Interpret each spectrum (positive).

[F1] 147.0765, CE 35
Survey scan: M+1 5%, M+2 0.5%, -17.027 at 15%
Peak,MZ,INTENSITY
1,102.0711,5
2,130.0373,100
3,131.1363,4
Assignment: Ion formula probably C5H11N2O3+. RT = 5.9 min

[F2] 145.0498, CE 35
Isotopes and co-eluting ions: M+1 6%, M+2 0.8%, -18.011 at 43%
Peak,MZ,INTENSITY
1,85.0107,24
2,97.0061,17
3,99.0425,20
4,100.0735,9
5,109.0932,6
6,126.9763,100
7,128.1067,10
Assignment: Ion formula probably C6H9O4+. This scan alone may not settle the call. Much of the strong signal is not assigned to this ion. RT = 6.3 min

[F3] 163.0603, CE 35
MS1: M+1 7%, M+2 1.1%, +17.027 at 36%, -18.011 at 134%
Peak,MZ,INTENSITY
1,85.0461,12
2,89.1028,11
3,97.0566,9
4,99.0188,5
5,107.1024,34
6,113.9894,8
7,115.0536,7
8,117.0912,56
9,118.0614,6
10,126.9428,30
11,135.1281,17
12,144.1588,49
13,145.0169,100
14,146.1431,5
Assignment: Ion formula probably C6H11O5+. Another ion of the same compound would help confirm this. Much of the strong signal is not assigned to this ion. RT = 6.3 min

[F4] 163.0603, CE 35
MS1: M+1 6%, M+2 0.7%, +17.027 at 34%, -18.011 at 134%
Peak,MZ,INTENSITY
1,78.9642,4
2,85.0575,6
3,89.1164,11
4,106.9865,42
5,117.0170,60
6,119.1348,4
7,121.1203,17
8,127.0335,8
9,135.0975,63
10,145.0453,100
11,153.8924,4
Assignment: Ion formula probably C6H11O5+. Another ion of the same compound would help confirm this. Much of the strong signal is not assigned to this ion. RT = 6.3 min

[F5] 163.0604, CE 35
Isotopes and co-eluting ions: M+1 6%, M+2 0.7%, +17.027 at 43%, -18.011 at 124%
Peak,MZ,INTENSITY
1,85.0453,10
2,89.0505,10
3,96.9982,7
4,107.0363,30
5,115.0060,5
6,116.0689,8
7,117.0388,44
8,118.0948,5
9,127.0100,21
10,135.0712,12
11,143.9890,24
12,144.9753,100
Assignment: Ion formula probably C6H11O5+. Another ion of the same compound would help confirm this. Much of the strong signal is not assigned to this ion. RT = 6.3 min

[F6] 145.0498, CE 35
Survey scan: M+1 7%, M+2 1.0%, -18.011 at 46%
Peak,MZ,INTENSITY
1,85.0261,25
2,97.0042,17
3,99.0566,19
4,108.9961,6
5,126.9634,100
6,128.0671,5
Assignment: Ion formula probably C6H9O4+. This scan alone may not settle the call. Much of the strong signal is not assigned to this ion. RT = 6.3 min

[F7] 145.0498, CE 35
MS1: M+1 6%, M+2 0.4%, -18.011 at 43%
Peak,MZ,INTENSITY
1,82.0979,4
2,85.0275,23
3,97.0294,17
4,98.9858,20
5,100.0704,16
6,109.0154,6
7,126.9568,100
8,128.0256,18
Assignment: Ion formula probably C6H9O4+. This scan alone may not settle the call. Much of the strong signal is not assigned to this ion. RT = 6.3 min

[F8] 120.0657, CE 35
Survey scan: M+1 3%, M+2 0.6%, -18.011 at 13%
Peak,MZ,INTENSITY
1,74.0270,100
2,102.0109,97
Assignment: Ion formula probably C4H10NO3+. Much of the strong signal is not assigned to this ion. RT = 6.0 min

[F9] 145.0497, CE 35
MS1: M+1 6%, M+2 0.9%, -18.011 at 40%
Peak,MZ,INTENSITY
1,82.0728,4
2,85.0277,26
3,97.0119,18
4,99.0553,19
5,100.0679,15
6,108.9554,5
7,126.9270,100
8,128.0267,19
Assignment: Ion formula probably C6H9O4+. This scan alone may not settle the call. Much of the strong signal is not assigned to this ion. RT = 6.3 min

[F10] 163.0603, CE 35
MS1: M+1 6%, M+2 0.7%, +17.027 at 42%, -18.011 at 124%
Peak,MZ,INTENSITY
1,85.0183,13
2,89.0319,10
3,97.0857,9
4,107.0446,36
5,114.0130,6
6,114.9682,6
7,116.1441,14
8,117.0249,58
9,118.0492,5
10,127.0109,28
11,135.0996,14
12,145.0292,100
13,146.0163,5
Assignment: Ion formula probably C6H11O5+. Another ion of the same compound would help confirm this. Much of the strong signal is not assigned to this ion. RT = 6.3 min

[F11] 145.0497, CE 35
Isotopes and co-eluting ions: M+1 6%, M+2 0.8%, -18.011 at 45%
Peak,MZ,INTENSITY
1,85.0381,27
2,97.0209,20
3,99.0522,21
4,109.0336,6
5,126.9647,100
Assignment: Ion formula probably C6H9O4+. This scan alone may not settle the call. Much of the strong signal is not assigned to this ion. RT = 6.4 min

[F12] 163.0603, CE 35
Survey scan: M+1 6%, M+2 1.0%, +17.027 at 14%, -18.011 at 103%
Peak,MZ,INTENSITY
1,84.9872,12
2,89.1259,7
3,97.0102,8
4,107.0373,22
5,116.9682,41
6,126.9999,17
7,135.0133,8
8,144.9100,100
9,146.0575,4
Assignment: Ion formula probably C6H11O5+. Another ion of the same compound would help confirm this. Much of the strong signal is not assigned to this ion. RT = 6.4 min

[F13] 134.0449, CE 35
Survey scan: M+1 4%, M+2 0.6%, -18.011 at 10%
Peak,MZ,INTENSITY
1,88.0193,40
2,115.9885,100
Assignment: Ion formula probably C4H8NO4+. This scan alone may not settle the call. Much of the strong signal is not assigned to this ion. RT = 5.9 min

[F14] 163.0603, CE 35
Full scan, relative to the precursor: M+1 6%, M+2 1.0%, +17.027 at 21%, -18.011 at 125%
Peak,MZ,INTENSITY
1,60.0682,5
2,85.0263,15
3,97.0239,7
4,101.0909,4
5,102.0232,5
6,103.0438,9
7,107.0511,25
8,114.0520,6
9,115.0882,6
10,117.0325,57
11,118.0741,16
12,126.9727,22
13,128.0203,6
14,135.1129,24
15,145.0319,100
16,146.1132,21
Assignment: Ion formula probably C6H11O5+. This spectrum alone may not be enough to confirm it. Much of the strong signal is not assigned to this ion. RT = 6.2 min

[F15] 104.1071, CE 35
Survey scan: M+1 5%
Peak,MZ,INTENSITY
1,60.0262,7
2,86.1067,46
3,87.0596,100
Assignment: Ion formula probably C5H14NO+. This scan alone may not settle the call. Much of the strong signal is not assigned to this ion. RT = 5.9 min

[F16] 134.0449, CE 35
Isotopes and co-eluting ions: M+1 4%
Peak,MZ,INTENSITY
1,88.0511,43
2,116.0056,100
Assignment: Ion formula probably C4H8NO4+. This scan alone may not settle the call. Much of the strong signal is not assigned to this ion. RT = 5.9 min

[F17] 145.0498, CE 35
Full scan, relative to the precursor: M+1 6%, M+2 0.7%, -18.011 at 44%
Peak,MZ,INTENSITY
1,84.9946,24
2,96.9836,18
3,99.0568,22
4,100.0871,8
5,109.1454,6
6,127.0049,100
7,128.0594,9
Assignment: Ion formula probably C6H9O4+. Much of the strong signal is not assigned to this ion. RT = 6.4 min

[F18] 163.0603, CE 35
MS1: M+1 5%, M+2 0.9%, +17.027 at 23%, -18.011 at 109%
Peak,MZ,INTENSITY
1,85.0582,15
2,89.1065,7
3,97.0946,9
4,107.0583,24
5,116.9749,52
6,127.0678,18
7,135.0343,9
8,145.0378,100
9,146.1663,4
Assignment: Ion formula probably C6H11O5+. Another ion of the same compound would help confirm this. Much of the strong signal is not assigned to this ion. RT = 6.4 min

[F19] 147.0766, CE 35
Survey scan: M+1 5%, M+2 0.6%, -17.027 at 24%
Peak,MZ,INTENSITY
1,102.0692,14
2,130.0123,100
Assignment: Ion formula probably C5H11N2O3+. This scan alone may not settle the call. Much of the strong signal is not assigned to this ion. RT = 6.0 min

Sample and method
Listed for the study as a whole: Jatropha curcas, blank sample
MS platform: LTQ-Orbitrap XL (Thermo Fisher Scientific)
Sample metadata: organism: Jatropha curcas; tissue: fruit; isolate: KDRI2022_SE15_JC0003
Study: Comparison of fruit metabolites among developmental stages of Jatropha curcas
